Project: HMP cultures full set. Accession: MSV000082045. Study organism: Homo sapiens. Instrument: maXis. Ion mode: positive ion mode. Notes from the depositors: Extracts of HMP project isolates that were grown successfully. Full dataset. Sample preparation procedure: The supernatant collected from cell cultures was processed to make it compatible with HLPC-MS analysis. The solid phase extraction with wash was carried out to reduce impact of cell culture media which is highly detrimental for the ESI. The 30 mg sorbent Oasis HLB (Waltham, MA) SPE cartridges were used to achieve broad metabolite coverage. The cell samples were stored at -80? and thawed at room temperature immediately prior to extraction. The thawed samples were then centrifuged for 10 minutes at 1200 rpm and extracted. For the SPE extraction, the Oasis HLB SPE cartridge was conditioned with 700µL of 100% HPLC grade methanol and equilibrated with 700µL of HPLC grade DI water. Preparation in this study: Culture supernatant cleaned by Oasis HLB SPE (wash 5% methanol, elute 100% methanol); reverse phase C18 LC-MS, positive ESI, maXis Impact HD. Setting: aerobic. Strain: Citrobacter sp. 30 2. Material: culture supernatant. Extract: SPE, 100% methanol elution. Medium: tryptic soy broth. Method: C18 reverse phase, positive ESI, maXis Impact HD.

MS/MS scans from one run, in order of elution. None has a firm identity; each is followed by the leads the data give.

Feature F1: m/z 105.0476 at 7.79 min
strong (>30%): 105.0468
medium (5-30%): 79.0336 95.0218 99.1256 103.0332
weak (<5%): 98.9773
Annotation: Tentative composition C3H9N2S+.

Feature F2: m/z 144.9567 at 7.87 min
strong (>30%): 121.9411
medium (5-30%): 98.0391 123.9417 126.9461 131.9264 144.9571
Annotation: Likely inorganic or metal-containing ion. This scan alone may not settle the call.

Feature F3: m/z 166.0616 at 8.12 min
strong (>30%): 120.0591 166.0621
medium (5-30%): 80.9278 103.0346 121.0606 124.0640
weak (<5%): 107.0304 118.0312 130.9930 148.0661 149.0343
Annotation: Tentative composition C7H8N3O2+.

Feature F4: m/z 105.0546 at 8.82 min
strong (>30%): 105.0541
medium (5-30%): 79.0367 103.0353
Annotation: Tentative composition C4H9O3+. May be an in-source fragment.

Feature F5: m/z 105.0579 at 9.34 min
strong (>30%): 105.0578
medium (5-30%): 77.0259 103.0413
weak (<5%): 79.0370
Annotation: Tentative composition C3H10N2P+.

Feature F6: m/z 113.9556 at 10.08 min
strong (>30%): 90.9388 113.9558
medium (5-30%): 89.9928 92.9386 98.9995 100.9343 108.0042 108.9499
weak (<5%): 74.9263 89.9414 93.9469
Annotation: Likely inorganic or metal-containing ion.

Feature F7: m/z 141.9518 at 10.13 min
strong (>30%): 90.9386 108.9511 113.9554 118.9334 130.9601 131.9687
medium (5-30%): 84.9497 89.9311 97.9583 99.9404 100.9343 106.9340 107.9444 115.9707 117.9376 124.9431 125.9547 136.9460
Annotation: Likely inorganic or metal-containing ion.
